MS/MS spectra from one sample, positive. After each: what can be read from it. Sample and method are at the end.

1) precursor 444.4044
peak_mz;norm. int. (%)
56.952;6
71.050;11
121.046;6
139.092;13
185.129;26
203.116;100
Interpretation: Ion formula C26H54NO4+; adduct and structure open. A better scan would help confirm this. Retention time: 2720 s.

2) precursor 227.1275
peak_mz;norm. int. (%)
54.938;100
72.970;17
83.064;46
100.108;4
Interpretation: Ion formula probably C12H19O4+. A better scan would help confirm this. Much of the strong signal is not assigned to this ion. Retention time: 2720 s.

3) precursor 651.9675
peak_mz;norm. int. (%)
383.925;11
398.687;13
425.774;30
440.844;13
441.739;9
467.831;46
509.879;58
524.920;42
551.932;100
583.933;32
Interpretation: Likely inorganic or metal-containing ion. Retention time: 2722 s.

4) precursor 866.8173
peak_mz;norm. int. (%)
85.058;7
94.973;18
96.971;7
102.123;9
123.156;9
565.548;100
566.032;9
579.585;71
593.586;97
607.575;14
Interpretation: Ion formula probably C54H108NO6+. Retention time: 2720 s.

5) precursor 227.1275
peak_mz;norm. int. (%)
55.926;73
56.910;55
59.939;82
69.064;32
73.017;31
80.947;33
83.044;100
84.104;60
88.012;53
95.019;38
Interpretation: Ion formula probably C12H19O4+. A better scan would help confirm this. Much of the strong signal is not assigned to this ion. Retention time: 2721 s.

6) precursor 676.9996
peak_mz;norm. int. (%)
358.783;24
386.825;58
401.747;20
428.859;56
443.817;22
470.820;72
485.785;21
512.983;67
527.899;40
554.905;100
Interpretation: Likely inorganic or metal-containing ion. Retention time: 2721 s.

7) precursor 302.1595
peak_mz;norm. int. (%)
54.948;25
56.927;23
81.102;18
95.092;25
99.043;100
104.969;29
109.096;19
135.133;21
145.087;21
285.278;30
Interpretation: Ion formula C14H24NO6+; adduct and structure open. A better scan would help confirm this. Much of the strong signal is not assigned to this ion. Retention time: 2722 s.

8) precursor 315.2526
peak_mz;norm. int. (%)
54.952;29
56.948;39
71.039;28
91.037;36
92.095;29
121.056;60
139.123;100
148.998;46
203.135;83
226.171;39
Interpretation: Ion formula C18H35O4+; adduct and structure open. A better scan would help confirm this. Much of the strong signal is not assigned to this ion. Retention time: 2722 s.

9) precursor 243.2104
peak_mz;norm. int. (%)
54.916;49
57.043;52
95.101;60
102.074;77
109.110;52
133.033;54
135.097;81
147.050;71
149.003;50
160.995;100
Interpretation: Unknown. Retention time: 2721 s.

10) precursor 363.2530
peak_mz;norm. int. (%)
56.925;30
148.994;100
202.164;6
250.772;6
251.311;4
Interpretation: Ion formula probably C22H35O4+. Much of the strong signal is not assigned to this ion. Retention time: 2720 s.

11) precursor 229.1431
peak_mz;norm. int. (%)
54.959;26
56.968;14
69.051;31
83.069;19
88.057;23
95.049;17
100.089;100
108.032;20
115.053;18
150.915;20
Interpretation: No confident match or formula. Retention time: 2721 s.

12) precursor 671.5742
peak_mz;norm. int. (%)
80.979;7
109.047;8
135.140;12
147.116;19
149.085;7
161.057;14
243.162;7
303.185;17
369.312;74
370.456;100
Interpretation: Ion formula probably C45H76NaO2+. Another ion of the same compound would help confirm this. Retention time: 2721 s.

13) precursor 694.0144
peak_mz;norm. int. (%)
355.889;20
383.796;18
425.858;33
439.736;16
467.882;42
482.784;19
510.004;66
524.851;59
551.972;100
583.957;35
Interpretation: Likely inorganic or metal-containing ion. Retention time: 2721 s.

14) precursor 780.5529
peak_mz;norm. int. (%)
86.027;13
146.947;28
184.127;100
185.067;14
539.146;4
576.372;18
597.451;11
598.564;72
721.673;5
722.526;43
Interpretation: Ion formula probably C44H79NO8P+. Retention time: 2719 s.

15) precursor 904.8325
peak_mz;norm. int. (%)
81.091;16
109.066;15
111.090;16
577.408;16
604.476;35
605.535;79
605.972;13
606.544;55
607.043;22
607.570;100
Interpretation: Ion formula probably C57H110NO6+. Retention time: 2722 s.

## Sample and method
Species: Homo sapiens
Mass spectrometer: Orbitrap Eclipse
Study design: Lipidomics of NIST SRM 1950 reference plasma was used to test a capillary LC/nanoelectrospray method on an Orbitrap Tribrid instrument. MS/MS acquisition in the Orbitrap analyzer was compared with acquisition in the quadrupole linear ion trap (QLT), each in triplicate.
Method: MS/MS in quadrupole linear ion trap
Material: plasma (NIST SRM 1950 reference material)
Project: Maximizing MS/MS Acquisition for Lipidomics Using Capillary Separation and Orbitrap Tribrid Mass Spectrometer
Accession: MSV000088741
